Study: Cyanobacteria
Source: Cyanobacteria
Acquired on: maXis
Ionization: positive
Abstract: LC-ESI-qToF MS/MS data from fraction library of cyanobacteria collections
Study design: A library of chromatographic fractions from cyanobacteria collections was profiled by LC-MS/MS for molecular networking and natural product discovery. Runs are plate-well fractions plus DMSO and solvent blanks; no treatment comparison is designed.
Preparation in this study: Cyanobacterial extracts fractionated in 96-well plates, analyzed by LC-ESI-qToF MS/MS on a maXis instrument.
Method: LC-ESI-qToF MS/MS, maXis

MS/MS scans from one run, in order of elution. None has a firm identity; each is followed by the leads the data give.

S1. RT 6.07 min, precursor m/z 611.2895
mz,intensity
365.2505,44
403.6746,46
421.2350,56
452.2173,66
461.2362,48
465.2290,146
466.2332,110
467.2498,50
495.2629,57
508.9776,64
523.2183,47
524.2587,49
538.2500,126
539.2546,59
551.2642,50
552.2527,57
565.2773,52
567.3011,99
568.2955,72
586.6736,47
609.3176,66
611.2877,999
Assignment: Ion C35H39N4O6+, likely [M+H]+ of C35H38N4O6; structure open. Likely class: Tetrapyrroles and derivatives. This scan alone may not settle the call.
Peak formulas, by exact mass: 465.2290: C29H29N4O2+; 524.2587: C32H34N3O4+; 551.2642: C33H35N4O4+; 552.2527: C33H34N3O5+; 565.2773: C34H37N4O4+; 567.3011: C34H39N4O4+; 611.2877: C35H39N4O6+ precursor

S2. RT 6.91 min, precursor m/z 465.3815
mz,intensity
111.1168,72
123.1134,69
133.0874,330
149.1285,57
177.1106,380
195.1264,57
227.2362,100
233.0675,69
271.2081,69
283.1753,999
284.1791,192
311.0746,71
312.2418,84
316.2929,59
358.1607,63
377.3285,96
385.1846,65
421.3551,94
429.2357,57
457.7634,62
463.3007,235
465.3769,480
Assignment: Ion formula probably C25H53O7+.
Structure candidates for C25H52O7 [M+H]+, most likely first: CCCCCCCCCCCCCOCCOCCOCCOCCOCCOCCO (21%); CCCCCCCCC(CCCC)OCCOCCOCCOCCOCCOCCO (9%); CCCCCCCC(CCCCC)OCCOCCOCCOCCOCCOCCO (7%); CCCCCCC(CCCCC)COCCOCCOCCOCCOCCOCCO (5%); something else (58%)
Peak formulas, by exact mass: 111.1168: C8H15+; 227.2362: C15H31O+; 283.1753: C12H27O7+; 377.3285: C21H45O5+; 421.3551: C23H49O6+; 465.3769: C25H53O7+ precursor

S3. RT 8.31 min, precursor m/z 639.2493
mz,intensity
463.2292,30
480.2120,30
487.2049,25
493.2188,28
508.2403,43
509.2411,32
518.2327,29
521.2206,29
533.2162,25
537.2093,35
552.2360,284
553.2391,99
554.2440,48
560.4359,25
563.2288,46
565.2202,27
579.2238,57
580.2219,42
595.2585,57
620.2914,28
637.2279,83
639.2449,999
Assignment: Ion formula probably C35H35N4O8+. The call may need more than this one scan.
Peak formulas, by exact mass: 537.2093: C31H29N4O5+; 563.2288: C33H31N4O5+; 579.2238: C33H31N4O6+; 595.2585: C34H35N4O6+; 639.2449: C35H35N4O8+ precursor

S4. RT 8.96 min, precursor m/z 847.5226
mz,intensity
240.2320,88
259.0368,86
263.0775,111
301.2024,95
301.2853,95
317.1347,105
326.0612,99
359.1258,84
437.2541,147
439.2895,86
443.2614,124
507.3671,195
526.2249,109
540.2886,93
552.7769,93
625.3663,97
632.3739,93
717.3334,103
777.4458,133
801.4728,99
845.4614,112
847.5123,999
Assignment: Ion formula probably C46H81KO9P+. This ion alone may not settle the call.

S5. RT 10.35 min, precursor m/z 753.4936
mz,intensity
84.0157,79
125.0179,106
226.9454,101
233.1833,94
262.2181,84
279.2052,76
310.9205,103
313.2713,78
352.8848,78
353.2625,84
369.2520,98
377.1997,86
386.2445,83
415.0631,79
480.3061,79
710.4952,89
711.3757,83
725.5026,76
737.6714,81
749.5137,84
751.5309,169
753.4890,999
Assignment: Ion formula probably C40H74KO10+. This ion alone may not settle the call.

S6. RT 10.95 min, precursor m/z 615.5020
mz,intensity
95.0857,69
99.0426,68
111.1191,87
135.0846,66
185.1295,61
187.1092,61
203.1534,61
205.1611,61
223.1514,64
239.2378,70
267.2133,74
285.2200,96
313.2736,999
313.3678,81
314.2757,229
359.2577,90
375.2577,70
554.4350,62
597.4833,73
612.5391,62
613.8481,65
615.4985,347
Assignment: Ion formula probably C39H67O5+.
Peak formulas, by exact mass: 95.0857: C7H11+; 99.0426: C5H7O2+; 223.1514: C10H23O5+; 239.2378: C16H31O+; 267.2133: C20H27+; 285.2200: C20H29O+; 313.2736: C19H37O3+; 359.2577: C23H35O3+; 597.4833: C39H65O4+; 615.4985: C39H67O5+ precursor
